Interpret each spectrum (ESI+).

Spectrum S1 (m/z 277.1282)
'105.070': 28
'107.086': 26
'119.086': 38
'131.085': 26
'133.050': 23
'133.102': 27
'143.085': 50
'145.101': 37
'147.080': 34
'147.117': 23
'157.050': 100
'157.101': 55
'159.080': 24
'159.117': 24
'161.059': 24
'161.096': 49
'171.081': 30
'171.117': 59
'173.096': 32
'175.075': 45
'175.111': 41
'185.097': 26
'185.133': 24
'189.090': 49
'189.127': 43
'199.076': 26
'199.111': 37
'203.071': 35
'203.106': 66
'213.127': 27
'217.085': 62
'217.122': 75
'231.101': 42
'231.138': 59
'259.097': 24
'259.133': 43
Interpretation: [M+H]+ of C12H20O7; best candidate, uncertain: Triethyl citrate, CCOC(=O)CC(O)(CC(=O)OCC)C(=O)OCC. Eluted at 6.0 min.

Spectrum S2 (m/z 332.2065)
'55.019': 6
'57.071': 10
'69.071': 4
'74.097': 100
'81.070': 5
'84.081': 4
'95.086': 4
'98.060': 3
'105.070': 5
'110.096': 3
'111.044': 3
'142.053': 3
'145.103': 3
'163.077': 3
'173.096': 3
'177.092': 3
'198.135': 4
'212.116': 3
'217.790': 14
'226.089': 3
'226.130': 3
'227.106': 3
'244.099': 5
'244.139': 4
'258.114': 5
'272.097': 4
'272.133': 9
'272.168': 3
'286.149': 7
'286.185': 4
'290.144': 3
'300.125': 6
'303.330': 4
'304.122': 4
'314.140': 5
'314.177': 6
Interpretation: By mass alone: 81.070 C6H9+, 74.097 C4H12N+. Candidate ion formulas, none certain: C16H30NO6+ (score 0.21, explains 37%). Eluted at 6.0 min.

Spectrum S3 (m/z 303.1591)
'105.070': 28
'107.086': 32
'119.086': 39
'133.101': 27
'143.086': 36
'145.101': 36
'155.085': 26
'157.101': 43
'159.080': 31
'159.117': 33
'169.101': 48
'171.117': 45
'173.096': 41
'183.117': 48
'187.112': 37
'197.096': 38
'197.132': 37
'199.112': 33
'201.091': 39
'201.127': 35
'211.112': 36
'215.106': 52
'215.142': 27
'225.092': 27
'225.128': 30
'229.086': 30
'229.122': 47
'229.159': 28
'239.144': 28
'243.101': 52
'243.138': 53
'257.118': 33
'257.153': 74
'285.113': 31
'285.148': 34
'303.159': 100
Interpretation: Ion formula C18H23O4+; adduct and structure open. Eluted at 6.2 min.
Assigned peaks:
- 105.070 = C8H9+
- 107.086 = C8H11+
- 119.086 = C9H11+
- 133.101 = C10H13+
- 143.086 = C11H11+
- 145.101 = C11H13+
- 155.085 = C12H11+
- 157.101 = C12H13+
- 159.117 = C12H15+
- 169.101 = C13H13+
- 171.117 = C13H15+
- 173.096 = C12H13O+
- 183.117 = C14H15+
- 187.112 = C13H15O+
- 197.096 = C14H13O+
- 197.132 = C15H17+
- 199.112 = C14H15O+
- 201.091 = C13H13O2+
- 201.127 = C14H17O+
- 211.112 = C15H15O+ loss of C3H8O3
- 215.106 = C14H15O2+ loss of C4H8O2
- 225.092 = C15H13O2+ loss of C3H10O2
- 225.128 = C16H17O+ loss of C2H6O3
- 229.086 = C14H13O3+ loss of C4H10O
- 229.122 = C15H17O2+ loss of C3H6O2
- 229.159 = C16H21O+ loss of C2H2O3
- 239.144 = C17H19O+ loss of CH2O2 + H2O
- 243.138 = C16H19O2+ loss of C2H4O2
- 257.118 = C16H17O3+ loss of C2H6O
- 303.159 = precursor

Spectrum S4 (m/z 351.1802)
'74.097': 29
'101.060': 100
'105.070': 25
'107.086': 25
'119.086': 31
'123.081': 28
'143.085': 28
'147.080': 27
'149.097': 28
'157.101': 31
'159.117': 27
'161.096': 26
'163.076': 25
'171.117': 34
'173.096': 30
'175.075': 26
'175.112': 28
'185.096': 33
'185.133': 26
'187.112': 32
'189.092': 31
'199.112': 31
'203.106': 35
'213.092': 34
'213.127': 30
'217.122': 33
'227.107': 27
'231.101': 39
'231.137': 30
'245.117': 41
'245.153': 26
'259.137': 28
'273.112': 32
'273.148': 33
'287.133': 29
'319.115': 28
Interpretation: Ion C19H27O6+, likely [M+H]+ of C19H26O6; structure open. Eluted at 6.3 min.
Assigned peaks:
- 101.060 = C5H9O2+
- 105.070 = C8H9+
- 107.086 = C8H11+
- 119.086 = C9H11+
- 123.081 = C8H11O+
- 143.085 = C11H11+
- 147.080 = C10H11O+
- 149.097 = C10H13O+
- 157.101 = C12H13+
- 159.117 = C12H15+
- 161.096 = C11H13O+
- 163.076 = C10H11O2+
- 171.117 = C13H15+
- 173.096 = C12H13O+
- 175.075 = C11H11O2+
- 175.112 = C12H15O+
- 185.096 = C13H13O+
- 185.133 = C14H17+
- 187.112 = C13H15O+
- 189.092 = C12H13O2+
- 199.112 = C14H15O+
- 213.127 = C15H17O+
- 217.122 = C14H17O2+
- 245.117 = C15H17O3+
- 273.148 = C17H21O3+ loss of C2H6O3

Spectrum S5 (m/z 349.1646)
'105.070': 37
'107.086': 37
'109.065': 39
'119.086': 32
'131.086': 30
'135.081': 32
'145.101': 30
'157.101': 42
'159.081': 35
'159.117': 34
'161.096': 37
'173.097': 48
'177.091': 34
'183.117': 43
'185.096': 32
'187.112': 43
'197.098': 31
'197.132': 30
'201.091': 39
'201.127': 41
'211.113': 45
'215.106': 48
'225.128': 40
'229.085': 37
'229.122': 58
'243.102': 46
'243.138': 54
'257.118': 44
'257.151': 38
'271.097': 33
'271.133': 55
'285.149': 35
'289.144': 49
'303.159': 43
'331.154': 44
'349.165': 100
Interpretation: Ion C19H25O6+, likely [M+H]+ of C19H24O6; structure open. Eluted at 6.3 min.
Assigned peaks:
- 105.070 = C8H9+
- 107.086 = C8H11+
- 109.065 = C7H9O+
- 119.086 = C9H11+
- 131.086 = C10H11+
- 135.081 = C9H11O+
- 145.101 = C11H13+
- 157.101 = C12H13+
- 159.081 = C11H11O+
- 159.117 = C12H15+
- 161.096 = C11H13O+
- 173.097 = C12H13O+
- 177.091 = C11H13O2+
- 183.117 = C14H15+
- 185.096 = C13H13O+
- 187.112 = C13H15O+
- 197.132 = C15H17+
- 211.113 = C15H15O+
- 215.106 = C14H15O2+
- 225.128 = C16H17O+
- 229.122 = C15H17O2+
- 243.102 = C15H15O3+
- 243.138 = C16H19O2+
- 257.118 = C16H17O3+ loss of C3H8O3
- 271.097 = C16H15O4+ loss of C3H10O2
- 271.133 = C17H19O3+ loss of C2H6O3
- 285.149 = C18H21O3+ loss of CH2O2 + H2O
- 289.144 = C17H21O4+ loss of C2H4O2
- 303.159 = C18H23O4+ loss of CH2O2
- 349.165 = precursor

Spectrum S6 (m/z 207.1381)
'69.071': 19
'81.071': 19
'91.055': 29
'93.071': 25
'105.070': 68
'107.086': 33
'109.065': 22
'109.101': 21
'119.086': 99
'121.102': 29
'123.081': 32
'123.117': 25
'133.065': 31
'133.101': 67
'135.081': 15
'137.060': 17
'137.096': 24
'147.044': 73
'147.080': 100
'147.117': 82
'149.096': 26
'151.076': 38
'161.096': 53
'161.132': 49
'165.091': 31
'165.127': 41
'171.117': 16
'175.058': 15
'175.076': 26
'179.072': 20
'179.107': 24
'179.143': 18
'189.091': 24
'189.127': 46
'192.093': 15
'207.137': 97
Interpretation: Losses from the precursor: H2O to 189.127, CH2O2 to 161.132, C2H6O to 161.096, C2H4O2 to 147.117. Candidate ion formulas, none certain: C13H19O2+ (score 0.90, explains 76%). Assuming C13H19O2+: main product ions: 189.127 C13H17O+, 179.143 C12H19O+, 179.107 C11H15O2+, 171.117 C13H15+, 165.127 C11H17O+, 165.091 C10H13O2+, 161.132 C12H17+, 161.096 C11H13O+, 151.076 C9H11O2+, 149.096 C10H13O+, 147.117 C11H15+, 147.080 C10H11O+, 137.096 C9H13O+, 137.060 C8H9O2+, 135.081 C9H11O+, 133.101 C10H13+, 133.065 C9H9O+, 123.117 C9H15+, 123.081 C8H11O+, 121.102 C9H13+, 119.086 C9H11+, 109.101 C8H13+, 109.065 C7H9O+, 107.086 C8H11+, 105.070 C8H9+, 93.071 C7H9+, 91.055 C7H7+, 81.071 C6H9+, 69.071 C5H9+. Eluted at 6.3 min.

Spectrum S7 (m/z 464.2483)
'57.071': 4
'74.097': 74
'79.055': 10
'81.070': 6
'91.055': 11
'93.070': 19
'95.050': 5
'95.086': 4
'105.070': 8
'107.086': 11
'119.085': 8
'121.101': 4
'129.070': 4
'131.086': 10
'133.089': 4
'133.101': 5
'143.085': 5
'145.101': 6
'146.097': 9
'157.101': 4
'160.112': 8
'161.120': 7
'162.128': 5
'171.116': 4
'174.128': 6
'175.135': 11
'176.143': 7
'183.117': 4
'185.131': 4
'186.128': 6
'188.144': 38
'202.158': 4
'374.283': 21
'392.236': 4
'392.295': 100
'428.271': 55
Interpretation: By mass alone: 146.097 C10H12N+, 145.101 C11H13+, 131.086 C10H11+, 119.085 C9H11+, 107.086 C8H11+, 105.070 C8H9+, 93.070 C7H9+, 91.055 C7H7+, 81.070 C6H9+, 79.055 C6H7+, 74.097 C4H12N+. Eluted at 6.4 min.

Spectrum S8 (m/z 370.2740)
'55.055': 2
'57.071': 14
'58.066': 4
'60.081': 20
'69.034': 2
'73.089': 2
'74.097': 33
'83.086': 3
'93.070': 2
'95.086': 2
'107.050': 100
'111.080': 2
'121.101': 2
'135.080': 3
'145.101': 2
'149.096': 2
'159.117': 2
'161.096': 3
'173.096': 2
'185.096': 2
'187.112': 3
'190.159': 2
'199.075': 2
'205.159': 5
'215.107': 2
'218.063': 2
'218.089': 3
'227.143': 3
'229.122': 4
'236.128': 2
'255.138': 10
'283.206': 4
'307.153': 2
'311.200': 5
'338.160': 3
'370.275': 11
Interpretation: Candidate ion formulas, none certain: C24H36NO2+ (score 0.77, explains 46%). If right, neutral C24H35NO2, [M+H]+. Assuming C24H36NO2+: assigned ions: 255.138 C17H19O2+, 205.159 C14H21O+, 107.050 C7H7O+, 74.097 C4H12N+, 60.081 C3H10N+, 58.066 C3H8N+, 57.071 C4H9+. Eluted at 6.4 min.

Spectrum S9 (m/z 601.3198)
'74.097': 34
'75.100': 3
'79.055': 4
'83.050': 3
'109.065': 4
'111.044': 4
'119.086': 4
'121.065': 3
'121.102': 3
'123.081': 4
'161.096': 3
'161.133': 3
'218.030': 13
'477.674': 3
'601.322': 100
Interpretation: Ion formula C28H50NaO12+; adduct and structure open. Another ion of the same compound would help confirm this. Eluted at 6.5 min.

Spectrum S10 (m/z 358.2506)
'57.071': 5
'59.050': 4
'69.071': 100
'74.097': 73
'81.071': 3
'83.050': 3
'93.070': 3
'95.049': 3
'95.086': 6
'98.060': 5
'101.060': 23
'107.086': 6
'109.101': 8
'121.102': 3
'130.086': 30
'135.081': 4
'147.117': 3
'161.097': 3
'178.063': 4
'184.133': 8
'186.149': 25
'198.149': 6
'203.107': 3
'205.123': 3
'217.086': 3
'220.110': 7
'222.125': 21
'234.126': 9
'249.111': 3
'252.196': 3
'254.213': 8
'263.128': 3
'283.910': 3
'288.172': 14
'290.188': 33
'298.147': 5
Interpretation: Reads as calcium adduct ion (CaC17H38N2O3+). Eluted at 6.5 min.

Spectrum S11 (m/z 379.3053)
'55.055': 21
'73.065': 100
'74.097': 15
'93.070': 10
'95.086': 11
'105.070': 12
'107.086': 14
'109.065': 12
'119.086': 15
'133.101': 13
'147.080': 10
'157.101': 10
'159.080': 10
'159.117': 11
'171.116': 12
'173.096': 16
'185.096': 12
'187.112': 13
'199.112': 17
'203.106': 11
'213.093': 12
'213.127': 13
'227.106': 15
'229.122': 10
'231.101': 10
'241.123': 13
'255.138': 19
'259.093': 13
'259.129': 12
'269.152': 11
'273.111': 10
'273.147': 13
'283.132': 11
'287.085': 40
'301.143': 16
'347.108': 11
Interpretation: Best ion formula, uncertain: C20H43O6+. Eluted at 6.5 min.

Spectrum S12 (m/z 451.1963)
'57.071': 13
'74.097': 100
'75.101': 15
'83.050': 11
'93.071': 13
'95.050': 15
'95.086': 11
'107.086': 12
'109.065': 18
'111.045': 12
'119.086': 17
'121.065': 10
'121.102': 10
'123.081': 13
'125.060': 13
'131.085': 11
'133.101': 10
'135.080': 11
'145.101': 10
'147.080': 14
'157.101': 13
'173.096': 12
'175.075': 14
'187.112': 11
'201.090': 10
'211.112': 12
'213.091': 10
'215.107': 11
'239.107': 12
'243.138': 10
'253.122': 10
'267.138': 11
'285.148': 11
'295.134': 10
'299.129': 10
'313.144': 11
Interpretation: Best ion formula, uncertain: C23H31O9+. Eluted at 6.5 min.
Assigned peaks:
- 57.071 = C4H9+
- 83.050 = C5H7O+
- 93.071 = C7H9+
- 95.050 = C6H7O+
- 95.086 = C7H11+
- 107.086 = C8H11+
- 109.065 = C7H9O+
- 111.045 = C6H7O2+
- 119.086 = C9H11+
- 121.065 = C8H9O+
- 121.102 = C9H13+
- 123.081 = C8H11O+
- 125.060 = C7H9O2+
- 131.085 = C10H11+
- 133.101 = C10H13+
- 135.080 = C9H11O+
- 145.101 = C11H13+
- 147.080 = C10H11O+
- 157.101 = C12H13+
- 173.096 = C12H13O+
- 175.075 = C11H11O2+
- 187.112 = C13H15O+
- 211.112 = C15H15O+
- 213.091 = C14H13O2+
- 215.107 = C14H15O2+
- 239.107 = C16H15O2+
- 243.138 = C16H19O2+
- 253.122 = C17H17O2+
- 267.138 = C18H19O2+
- 299.129 = C18H19O4+
- 313.144 = C19H21O4+

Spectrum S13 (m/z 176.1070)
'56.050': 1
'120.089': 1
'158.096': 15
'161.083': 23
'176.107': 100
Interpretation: Ion C11H14NO+, likely [M+H]+ of C11H13NO; structure open. Eluted at 6.6 min.
Possible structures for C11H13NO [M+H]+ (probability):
- P-Dimethylaminocinnamaldehyde, CN(C)c1ccc(C=CC=O)cc1, p=0.24
- 2,4,7-trimethyl-1H-indol-6-ol, Cc1cc2c(C)cc(O)c(C)c2[nH]1, p=0.04
- none of these, p=0.72
Assigned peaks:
- 158.096 = C11H12N+ loss of H2O
- 161.083 = C10H11NO+•
- 176.107 = precursor

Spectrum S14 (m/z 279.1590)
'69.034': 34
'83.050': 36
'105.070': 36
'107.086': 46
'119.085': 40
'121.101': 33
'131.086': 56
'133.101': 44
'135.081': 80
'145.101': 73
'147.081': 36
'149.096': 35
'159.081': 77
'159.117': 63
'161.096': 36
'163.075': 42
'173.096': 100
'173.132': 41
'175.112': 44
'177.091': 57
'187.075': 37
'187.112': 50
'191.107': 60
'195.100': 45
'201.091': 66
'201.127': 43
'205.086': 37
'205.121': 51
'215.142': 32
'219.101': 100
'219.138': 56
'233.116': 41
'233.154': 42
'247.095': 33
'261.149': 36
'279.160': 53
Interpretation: Ion C16H23O4+, likely [M+H]+ of C16H22O4; structure open. Eluted at 6.6 min.
Assigned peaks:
- 69.034 = C4H5O+
- 83.050 = C5H7O+
- 105.070 = C8H9+
- 107.086 = C8H11+
- 119.085 = C9H11+
- 121.101 = C9H13+
- 131.086 = C10H11+
- 133.101 = C10H13+
- 135.081 = C9H11O+
- 145.101 = C11H13+
- 147.081 = C10H11O+
- 149.096 = C10H13O+
- 159.081 = C11H11O+
- 159.117 = C12H15+
- 161.096 = C11H13O+
- 163.075 = C10H11O2+
- 173.096 = C12H13O+
- 173.132 = C13H17+
- 175.112 = C12H15O+
- 177.091 = C11H13O2+
- 187.112 = C13H15O+ loss of C3H8O3
- 191.107 = C12H15O2+ loss of C4H8O2
- 201.091 = C13H13O2+ loss of C3H10O2
- 205.086 = C12H13O3+ loss of C4H10O
- 219.138 = C14H19O2+ loss of C2H4O2
- 233.154 = C15H21O2+ loss of CH2O2
- 261.149 = C16H21O3+ loss of H2O
- 279.160 = precursor

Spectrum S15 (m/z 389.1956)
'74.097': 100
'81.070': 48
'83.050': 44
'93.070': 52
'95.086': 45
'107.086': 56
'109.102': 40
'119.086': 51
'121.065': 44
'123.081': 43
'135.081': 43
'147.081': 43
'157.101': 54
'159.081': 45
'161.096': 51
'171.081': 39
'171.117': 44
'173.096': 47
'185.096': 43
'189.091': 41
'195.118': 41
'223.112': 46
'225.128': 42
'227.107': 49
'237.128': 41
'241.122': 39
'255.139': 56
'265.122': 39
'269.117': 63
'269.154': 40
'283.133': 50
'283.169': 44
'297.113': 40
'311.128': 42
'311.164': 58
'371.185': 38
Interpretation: Best ion formula, uncertain: C22H29O6+. Eluted at 6.6 min.
Assigned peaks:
- 81.070 = C6H9+
- 83.050 = C5H7O+
- 93.070 = C7H9+
- 95.086 = C7H11+
- 107.086 = C8H11+
- 109.102 = C8H13+
- 119.086 = C9H11+
- 121.065 = C8H9O+
- 123.081 = C8H11O+
- 135.081 = C9H11O+
- 147.081 = C10H11O+
- 157.101 = C12H13+
- 159.081 = C11H11O+
- 161.096 = C11H13O+
- 171.081 = C12H11O+
- 171.117 = C13H15+
- 173.096 = C12H13O+
- 185.096 = C13H13O+
- 189.091 = C12H13O2+
- 195.118 = C15H15+
- 223.112 = C16H15O+
- 225.128 = C16H17O+
- 227.107 = C15H15O2+
- 237.128 = C17H17O+
- 255.139 = C17H19O2+
- 269.117 = C17H17O3+
- 269.154 = C18H21O2+
- 283.133 = C18H19O3+
- 283.169 = C19H23O2+
- 311.128 = C19H19O4+ loss of C3H10O2
- 311.164 = C20H23O3+ loss of C2H6O3

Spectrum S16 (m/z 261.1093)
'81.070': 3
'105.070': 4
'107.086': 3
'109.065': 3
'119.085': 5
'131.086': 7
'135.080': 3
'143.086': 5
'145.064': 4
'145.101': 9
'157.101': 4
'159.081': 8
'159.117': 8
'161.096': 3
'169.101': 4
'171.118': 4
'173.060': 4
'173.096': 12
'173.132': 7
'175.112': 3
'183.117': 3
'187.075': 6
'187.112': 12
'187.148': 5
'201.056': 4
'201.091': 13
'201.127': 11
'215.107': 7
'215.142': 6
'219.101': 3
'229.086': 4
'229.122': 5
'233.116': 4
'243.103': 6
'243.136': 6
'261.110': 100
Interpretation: Best ion formula, uncertain: C13H18NaO4+. Eluted at 6.7 min.
Assigned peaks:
- 81.070 = C6H9+
- 105.070 = C8H9+
- 107.086 = C8H11+
- 109.065 = C7H9O+
- 119.085 = C9H11+
- 131.086 = C10H11+
- 135.080 = C9H11O+
- 143.086 = C11H11+
- 145.064 = C10H9O+
- 145.101 = C11H13+
- 157.101 = C12H13+
- 159.081 = C11H11O+
- 159.117 = C12H15+
- 161.096 = C11H13O+
- 169.101 = C13H13+ loss of H5NaO4
- 173.060 = C11H9O2+ loss of C2H9NaO2
- 173.096 = C12H13O+ loss of CH5NaO3
- 175.112 = C12H15O+ loss of CH3NaO3
- 187.075 = C12H11O2+ loss of CH7NaO2
- 187.112 = C13H15O+ loss of H3NaO3
- 201.091 = C13H13O2+ loss of H5NaO2
- 233.116 = C12H18NaO3+ loss of CO
- 261.110 = precursor

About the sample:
Source given for the study: environmental samples
Acquired on: Q Exactive HF
Preparation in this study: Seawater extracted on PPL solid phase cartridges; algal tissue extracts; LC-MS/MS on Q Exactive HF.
Run details: material: seawater dissolved organic matter; extract: PPL solid phase extraction; water position: Mid_water; setting: kelp forest site 1
Title: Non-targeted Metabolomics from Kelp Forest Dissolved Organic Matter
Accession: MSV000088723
